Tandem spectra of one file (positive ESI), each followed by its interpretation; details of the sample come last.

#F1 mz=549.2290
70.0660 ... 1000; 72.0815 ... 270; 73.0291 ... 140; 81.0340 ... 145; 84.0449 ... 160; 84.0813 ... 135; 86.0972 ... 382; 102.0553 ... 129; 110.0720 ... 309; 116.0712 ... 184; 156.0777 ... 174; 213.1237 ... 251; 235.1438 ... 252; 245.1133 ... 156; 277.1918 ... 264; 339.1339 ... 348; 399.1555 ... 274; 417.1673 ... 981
By mass alone: 156.0777 C6H10N3O2+, 116.0712 C5H10NO2+, 110.0720 C5H8N3+, 86.0972 C5H12N+, 84.0449 C4H6NO+, 81.0340 C5H5O+, 72.0815 C4H10N+, 70.0660 C4H8N+. No confident formula. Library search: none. RT 7.1 min.

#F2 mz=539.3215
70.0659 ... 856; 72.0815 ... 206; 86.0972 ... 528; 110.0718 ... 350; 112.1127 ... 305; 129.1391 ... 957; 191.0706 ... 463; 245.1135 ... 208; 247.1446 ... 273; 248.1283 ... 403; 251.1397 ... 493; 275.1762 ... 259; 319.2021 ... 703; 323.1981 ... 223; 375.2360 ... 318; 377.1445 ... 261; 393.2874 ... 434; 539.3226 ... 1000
C30H43N4O5+; most likely C30H42N4O5 as [M+H]+. No structure assigned. This scan alone may not settle the call. Confidence 0.72. RT 7.1 min.

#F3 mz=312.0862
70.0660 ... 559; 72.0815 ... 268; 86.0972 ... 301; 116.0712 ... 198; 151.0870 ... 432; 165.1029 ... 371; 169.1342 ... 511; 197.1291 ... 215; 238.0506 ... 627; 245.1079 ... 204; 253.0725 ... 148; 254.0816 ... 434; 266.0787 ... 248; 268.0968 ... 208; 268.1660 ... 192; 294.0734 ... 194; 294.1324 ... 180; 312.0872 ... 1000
Mass differences fit CO2 to 268.0968. By mass alone: 165.1029 C9H13N2O+, 151.0870 C8H11N2O+, 116.0712 C5H10NO2+, 86.0972 C5H12N+, 72.0815 C4H10N+, 70.0660 C4H8N+. No confident formula. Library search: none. RT 7.1 min.

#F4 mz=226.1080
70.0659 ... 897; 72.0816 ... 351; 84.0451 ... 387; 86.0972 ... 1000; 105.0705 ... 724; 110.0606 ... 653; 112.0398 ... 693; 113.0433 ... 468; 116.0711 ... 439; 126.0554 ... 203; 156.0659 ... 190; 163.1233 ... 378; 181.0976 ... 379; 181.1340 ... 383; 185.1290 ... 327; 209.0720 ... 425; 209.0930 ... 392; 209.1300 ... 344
Tentative composition C11H16NO4+. This scan alone may not settle the call. Confidence 0.61. RT 7.1 min.

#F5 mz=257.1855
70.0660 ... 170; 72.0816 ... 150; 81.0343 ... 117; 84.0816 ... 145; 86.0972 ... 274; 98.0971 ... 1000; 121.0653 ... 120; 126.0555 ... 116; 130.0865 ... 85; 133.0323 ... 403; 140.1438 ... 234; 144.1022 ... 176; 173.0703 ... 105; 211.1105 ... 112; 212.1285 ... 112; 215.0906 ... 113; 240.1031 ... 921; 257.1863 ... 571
Mass differences fit C2H7N to 212.1285. Tentative composition C13H25N2O3+. This scan alone may not settle the call. Confidence 0.67. RT 7.1 min.

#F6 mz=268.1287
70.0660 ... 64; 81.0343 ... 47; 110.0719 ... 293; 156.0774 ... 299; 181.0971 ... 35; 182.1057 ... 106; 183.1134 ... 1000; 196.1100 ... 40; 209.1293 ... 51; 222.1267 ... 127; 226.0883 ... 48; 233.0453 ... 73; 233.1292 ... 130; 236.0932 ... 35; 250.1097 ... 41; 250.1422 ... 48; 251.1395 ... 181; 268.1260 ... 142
Candidate ion formulas, none certain: C12H18N3O4+ 0.90. The first would be C12H17N3O4 as [M+H]+. If C12H18N3O4+: main product ions: 209.1293 C11H17N2O2+, 183.1134 C9H15N2O2+, 156.0774 C6H10N3O2+, 110.0719 C5H8N3+, 81.0343 C5H5O+, 70.0660 C4H8N+. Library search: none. RT 7.1 min.

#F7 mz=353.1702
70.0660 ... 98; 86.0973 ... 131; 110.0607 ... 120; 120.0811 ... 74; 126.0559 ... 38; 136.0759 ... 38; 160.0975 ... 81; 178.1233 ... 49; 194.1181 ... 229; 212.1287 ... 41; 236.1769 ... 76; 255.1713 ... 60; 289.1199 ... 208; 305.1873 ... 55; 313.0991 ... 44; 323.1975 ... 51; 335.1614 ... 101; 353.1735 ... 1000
Mass differences fit H2O to 335.1614. Fragments: 289.1199 C15H17N2O4+, 194.1181 C11H16NO2+. Tentative composition C17H25N2O6+. Confidence 0.53. RT 7.1 min.

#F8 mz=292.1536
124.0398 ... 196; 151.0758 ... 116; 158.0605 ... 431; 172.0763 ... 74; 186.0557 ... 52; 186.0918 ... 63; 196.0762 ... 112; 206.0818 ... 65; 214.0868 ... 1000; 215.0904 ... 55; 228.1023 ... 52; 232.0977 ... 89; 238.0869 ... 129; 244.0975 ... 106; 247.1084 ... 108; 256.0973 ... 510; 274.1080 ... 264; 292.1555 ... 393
By mass alone: 124.0398 C6H6NO2+. No confident formula. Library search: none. RT 7.1 min.

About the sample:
Source given for the study: cereal vinegar sediment (food)
Mass spectrometer: Q Exactive HF-X
Sample: method: positive mode, HSS T3, Q Exactive HF-X; material: cereal vinegar sediment; extract: 80% methanol
Project: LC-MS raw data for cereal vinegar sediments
Keywords: cereal vinegar sediment, LC-MS
Repository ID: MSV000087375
